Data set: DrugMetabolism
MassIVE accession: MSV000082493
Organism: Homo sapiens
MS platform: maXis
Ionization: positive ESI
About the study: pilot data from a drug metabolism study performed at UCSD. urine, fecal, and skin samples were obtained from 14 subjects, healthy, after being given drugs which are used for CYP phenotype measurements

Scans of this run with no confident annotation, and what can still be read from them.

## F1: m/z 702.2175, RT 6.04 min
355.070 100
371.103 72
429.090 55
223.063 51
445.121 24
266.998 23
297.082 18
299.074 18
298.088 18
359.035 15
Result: Likely siloxane background ion. (p = 0.95)

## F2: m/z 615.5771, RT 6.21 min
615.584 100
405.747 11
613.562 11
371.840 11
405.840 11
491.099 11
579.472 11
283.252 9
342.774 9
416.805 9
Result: Tentative composition C38H76N2NaO2+. Another ion of the same compound would help confirm this.

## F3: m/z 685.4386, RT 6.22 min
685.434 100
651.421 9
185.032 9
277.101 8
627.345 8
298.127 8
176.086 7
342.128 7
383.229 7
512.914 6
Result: Tentative composition C42H63NaO4P+. Another ion of the same compound would help confirm this.

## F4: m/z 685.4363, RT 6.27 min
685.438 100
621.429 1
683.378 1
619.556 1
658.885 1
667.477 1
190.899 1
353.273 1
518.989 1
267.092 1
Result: Composition C42H63NaO4P+; not identified further. Another ion of the same compound would help confirm this.

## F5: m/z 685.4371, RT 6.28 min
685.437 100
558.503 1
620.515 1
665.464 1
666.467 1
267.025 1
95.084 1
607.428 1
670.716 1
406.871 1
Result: Composition C42H63NaO4P+; not identified further. Another ion of the same compound would help confirm this.

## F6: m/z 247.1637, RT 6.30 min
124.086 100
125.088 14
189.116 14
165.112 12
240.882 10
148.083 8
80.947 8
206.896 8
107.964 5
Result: Tentative composition C12H19N6+. This scan alone may not settle the call. (p = 0.89).
Fragment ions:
- 124.086 = C6H10N3+
- 165.112 = C8H13N4+

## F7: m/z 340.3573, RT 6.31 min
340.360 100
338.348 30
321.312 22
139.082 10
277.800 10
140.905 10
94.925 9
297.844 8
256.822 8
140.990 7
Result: Tentative composition C22H46NO+. This scan alone may not settle the call.

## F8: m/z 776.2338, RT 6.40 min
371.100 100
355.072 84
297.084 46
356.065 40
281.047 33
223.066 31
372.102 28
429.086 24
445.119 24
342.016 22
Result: Likely siloxane background ion. This scan alone may not settle the call. (p = 0.93)

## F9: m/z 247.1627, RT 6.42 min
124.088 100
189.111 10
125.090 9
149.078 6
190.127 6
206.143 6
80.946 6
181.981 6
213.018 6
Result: Candidate ion formulas, none certain: C11H23N2O4+ 0.12.

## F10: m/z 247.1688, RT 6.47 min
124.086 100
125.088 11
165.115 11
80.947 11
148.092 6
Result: Tentative composition C12H19N6+. This scan alone may not settle the call. (p = 0.88).
Fragment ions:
- 124.086 = C6H10N3+

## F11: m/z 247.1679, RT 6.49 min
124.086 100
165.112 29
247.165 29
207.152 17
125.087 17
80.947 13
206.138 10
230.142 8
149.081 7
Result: Tentative composition C12H19N6+. (p = 0.74).
Fragment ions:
- 124.086 = C6H10N3+
- 149.081 = C7H9N4+
- 165.112 = C8H13N4+
- 206.138 = C10H16N5+
- 247.165 = C12H19N6+ precursor

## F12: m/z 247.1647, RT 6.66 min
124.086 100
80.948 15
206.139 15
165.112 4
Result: Tentative composition C12H19N6+. This scan alone may not settle the call. (p = 0.82).
Fragment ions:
- 124.086 = C6H10N3+
- 165.112 = C8H13N4+
- 206.139 = C10H16N5+

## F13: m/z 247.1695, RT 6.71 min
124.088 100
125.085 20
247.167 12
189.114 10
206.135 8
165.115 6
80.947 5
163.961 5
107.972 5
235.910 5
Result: Tentative composition C16H23O2+. This scan alone may not settle the call. (p = 0.78)

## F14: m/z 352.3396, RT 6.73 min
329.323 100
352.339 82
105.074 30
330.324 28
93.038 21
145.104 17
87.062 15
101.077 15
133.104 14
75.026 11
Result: Unknown.

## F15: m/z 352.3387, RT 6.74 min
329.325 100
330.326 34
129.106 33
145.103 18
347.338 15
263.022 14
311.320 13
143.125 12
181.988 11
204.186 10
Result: Unknown.
